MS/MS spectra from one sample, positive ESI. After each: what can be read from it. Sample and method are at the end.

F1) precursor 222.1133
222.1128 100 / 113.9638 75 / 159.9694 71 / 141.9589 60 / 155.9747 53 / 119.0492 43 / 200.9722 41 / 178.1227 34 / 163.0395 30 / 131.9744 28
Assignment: Composition C12H16NO3+; not identified further. A better scan would help confirm this. Much of the strong signal is not assigned to this ion. RT = 3.4 min

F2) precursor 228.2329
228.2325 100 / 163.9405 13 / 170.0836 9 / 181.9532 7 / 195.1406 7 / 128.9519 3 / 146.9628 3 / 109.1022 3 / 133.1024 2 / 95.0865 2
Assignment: Best ion formula, uncertain: C14H30NO+. A better scan would help confirm this. RT = 3.4 min

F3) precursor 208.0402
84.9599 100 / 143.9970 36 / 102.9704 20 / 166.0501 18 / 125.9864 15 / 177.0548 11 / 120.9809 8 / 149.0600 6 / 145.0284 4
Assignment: Reads as calcium adduct ion (CaC7H10N3O2+). A better scan would help confirm this. RT = 3.5 min

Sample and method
Organism: Zea mays with Bacillus subtilis
Acquired on: Q-Exactive
Preparation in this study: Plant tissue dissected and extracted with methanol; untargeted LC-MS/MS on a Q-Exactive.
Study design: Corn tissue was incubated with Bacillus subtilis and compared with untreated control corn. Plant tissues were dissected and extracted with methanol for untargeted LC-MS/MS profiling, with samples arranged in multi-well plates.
Extract: methanol
Treatment: Bacillus subtilis inoculation
Material: corn plant tissue
Project: Corn-Bacillus Interaction V
MassIVE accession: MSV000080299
